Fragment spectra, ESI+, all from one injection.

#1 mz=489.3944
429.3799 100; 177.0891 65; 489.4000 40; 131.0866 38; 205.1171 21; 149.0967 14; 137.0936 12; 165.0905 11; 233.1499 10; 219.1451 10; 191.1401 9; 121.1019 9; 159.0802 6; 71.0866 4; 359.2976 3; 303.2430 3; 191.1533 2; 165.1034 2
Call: The ion is C31H53O4+. A better scan would help confirm this. Some main peaks are unassigned, so the spectrum may be mixed. RT = 351 s

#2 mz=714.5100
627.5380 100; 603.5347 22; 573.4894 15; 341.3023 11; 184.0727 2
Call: The ion is C39H73NO8P+. RT = 354 s

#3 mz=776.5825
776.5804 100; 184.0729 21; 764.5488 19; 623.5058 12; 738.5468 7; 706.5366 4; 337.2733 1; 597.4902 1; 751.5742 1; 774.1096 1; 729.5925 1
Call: Best ion formula, uncertain: C42H83NO9P+. A better scan would help confirm this. RT = 355 s

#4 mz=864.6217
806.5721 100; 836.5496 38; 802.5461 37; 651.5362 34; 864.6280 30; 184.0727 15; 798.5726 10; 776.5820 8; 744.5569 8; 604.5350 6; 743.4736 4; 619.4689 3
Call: A weak lead: Hex2Cer 34:1;O2, C46H87NO13, [M+H]+. The selected precursor is its M+2 isotope peak. RT = 355 s

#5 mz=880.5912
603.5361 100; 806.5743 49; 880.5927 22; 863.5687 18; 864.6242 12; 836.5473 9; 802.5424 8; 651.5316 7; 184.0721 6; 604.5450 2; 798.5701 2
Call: The ion is C45H87NO13P+. A better scan would help confirm this. RT = 356 s.
Assigned peaks: 880.5927 = C45H87NO13P+ (precursor); 863.5687 = C45H84O13P+; 802.5424 = C39H81NO13P+; 603.5361 = C39H71O4+; 184.0721 = C5H15NO4P+

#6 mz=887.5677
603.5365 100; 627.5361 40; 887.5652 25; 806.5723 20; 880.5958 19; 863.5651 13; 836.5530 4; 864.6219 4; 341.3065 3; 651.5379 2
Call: A weak lead: PI 38:4, C47H83O13P, [M+H]+. This ion alone may not settle the call. RT = 356 s.
Assigned peaks: 887.5652 = C47H84O13P+ (precursor); 627.5361 = C41H71O4+; 603.5365 = C39H71O4+

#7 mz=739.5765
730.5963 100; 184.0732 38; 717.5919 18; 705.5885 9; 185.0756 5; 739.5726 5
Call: The ion is C40H81N2NaO6P+. This ion alone may not settle the call. Some main peaks are unassigned, so the spectrum may be mixed. RT = 360 s

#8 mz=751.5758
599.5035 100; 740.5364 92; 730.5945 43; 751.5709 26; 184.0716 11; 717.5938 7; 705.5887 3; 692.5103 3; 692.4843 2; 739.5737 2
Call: C41H81N2NaO6P+; most likely C41H81N2O6P as [M+Na]+. No structure assigned. RT = 360 s

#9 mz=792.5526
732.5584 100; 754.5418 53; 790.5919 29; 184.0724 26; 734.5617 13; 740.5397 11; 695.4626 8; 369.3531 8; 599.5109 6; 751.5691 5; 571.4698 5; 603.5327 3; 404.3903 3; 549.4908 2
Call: Best ion formula, uncertain: C43H80NNaO8P+. This ion alone may not settle the call. RT = 360 s

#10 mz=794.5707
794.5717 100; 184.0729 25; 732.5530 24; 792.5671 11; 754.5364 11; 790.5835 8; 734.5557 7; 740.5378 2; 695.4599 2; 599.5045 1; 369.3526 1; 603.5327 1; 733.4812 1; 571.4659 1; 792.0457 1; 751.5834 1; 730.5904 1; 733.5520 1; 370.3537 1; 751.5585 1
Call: The ion is C45H81NO8P+. RT = 361 s

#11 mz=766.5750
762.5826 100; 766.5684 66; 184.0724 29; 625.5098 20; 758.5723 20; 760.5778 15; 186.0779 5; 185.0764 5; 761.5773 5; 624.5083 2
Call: Best ion formula, uncertain: C44H81NO7P+. Some main peaks are unassigned, so the spectrum may be mixed. RT = 370 s

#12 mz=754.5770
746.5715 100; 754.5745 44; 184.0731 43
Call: Best ion formula, uncertain: C43H81NO7P+. Some main peaks are unassigned, so the spectrum may be mixed. RT = 375 s

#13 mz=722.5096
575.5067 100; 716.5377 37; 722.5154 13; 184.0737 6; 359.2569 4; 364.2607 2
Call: Best ion formula, uncertain: C41H73NO7P+. A better scan would help confirm this. RT = 377 s.
Assigned peaks: 722.5154 = C41H73NO7P+ (precursor); 575.5067 = C40H65NO+•; 359.2569 = C23H35O3+; 184.0737 = C5H15NO4P+

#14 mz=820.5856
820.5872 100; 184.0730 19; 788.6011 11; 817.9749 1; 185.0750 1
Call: C47H83NO8P+; most likely C47H82NO8P as [M+H]+. No structure assigned. RT = 379 s.
Assigned peaks: 820.5872 = C47H83NO8P+ (precursor); 184.0730 = C5H15NO4P+

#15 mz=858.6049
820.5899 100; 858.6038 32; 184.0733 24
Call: Best ion formula, uncertain: C50H85NO8P+. A better scan would help confirm this. RT = 379 s

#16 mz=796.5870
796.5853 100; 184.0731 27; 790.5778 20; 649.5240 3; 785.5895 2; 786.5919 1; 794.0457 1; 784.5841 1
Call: Best ion formula, uncertain: C45H83NO8P+. Class: Glycerophospholipids. RT = 380 s.
Assigned peaks: 796.5853 = C45H83NO8P+ (precursor); 184.0731 = C5H15NO4P+

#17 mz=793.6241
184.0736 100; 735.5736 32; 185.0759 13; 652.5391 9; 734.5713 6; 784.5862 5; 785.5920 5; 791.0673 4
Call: A weak lead: SM 41:5;O2, C46H85N2O6P, [M+H]+. RT = 386 s.
Assigned peaks: 652.5391 = C39H75NO4P+; 184.0736 = C5H15NO4P+

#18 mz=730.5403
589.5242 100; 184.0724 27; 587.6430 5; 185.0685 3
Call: The ion is C40H77NO8P+. RT = 400 s

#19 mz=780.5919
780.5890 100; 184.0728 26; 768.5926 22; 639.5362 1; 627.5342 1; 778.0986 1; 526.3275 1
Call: Best ion formula, uncertain: C45H83NO7P+. RT = 400 s.
Assigned peaks: 780.5890 = C45H83NO7P+ (precursor); 639.5362 = C42H71O4+; 627.5342 = C41H71O4+; 184.0728 = C5H15NO4P+

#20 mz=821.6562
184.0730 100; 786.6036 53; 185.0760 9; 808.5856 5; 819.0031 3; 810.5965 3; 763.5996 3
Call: C48H90N2O6P+; most likely C48H89N2O6P as [M+H]+. No structure assigned. RT = 401 s.
Assigned peaks: 184.0730 = C5H15NO4P+

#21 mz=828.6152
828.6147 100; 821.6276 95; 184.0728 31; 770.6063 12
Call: Best ion formula, uncertain: C46H87NO9P+. RT = 401 s

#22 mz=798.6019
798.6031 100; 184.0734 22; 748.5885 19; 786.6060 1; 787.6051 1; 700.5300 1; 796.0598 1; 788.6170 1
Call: Best ion formula, uncertain: C45H85NO8P+. RT = 403 s.
Assigned peaks: 798.6031 = C45H85NO8P+ (precursor); 748.5885 = C41H83NO8P+; 700.5300 = C39H75NO7P+; 184.0734 = C5H15NO4P+

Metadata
Method: QTOF positive mode
Run type: pooled QC
Study: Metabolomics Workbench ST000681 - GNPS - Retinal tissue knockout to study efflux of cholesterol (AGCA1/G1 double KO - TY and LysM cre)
